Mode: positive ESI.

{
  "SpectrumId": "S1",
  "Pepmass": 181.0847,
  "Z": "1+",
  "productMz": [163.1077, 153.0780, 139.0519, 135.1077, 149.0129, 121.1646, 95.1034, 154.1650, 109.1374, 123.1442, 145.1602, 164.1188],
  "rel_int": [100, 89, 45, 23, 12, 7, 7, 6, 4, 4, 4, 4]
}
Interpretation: Ion formula probably C10H13O3+. A better scan would help confirm this. Much of the strong signal is not assigned to this ion. RT 11.2 min.

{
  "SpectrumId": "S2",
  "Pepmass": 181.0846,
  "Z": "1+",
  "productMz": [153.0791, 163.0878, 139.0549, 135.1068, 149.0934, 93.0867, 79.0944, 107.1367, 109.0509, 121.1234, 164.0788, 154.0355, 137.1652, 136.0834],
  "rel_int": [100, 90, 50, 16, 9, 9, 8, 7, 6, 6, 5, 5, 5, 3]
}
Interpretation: Ion formula probably C10H13O3+. A better scan would help confirm this. Much of the strong signal is not assigned to this ion. RT 11.2 min.

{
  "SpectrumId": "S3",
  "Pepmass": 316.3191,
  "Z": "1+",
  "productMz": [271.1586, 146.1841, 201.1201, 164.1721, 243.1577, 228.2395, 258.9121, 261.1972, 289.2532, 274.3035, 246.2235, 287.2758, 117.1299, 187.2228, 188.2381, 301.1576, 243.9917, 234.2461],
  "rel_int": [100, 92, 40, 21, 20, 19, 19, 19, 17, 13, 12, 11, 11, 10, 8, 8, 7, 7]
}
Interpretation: Ion formula probably C19H42NO2+. A better scan would help confirm this. Much of the strong signal is not assigned to this ion. RT 11.2 min.

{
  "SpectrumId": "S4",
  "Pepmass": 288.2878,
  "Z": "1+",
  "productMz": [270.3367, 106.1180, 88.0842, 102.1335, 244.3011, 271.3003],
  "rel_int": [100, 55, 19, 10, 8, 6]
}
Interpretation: Ion formula probably C17H38NO2+. A better scan would help confirm this. Much of the strong signal is not assigned to this ion. RT 11.2 min.

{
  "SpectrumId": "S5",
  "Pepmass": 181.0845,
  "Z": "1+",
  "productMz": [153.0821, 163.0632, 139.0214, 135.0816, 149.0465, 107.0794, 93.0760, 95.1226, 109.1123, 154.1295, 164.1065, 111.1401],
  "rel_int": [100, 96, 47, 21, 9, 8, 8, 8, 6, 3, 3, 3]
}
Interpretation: Ion formula probably C10H13O3+. A better scan would help confirm this. Much of the strong signal is not assigned to this ion. RT 11.2 min.

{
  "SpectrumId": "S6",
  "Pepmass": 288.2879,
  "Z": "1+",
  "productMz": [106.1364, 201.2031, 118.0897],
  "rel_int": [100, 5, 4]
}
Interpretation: Ion formula probably C17H38NO2+. A better scan would help confirm this. Much of the strong signal is not assigned to this ion. RT 11.3 min.

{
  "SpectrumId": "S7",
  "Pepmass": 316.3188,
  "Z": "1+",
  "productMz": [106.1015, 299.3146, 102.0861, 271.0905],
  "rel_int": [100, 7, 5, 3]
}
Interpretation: Ion formula probably C19H42NO2+. A better scan would help confirm this. Much of the strong signal is not assigned to this ion. RT 11.2 min.

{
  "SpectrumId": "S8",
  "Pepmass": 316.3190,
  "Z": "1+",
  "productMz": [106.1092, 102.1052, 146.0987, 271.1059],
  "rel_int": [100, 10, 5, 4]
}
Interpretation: Ion formula probably C19H42NO2+. A better scan would help confirm this. Much of the strong signal is not assigned to this ion. RT 11.2 min.

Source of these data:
Organism or sample type: Homo sapiens
Instrument: LTQ Orbitrap Velos (Thermo Scientific)
Preparation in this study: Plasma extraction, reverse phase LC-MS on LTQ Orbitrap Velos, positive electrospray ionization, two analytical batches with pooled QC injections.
Sample: material: maternal plasma
Study: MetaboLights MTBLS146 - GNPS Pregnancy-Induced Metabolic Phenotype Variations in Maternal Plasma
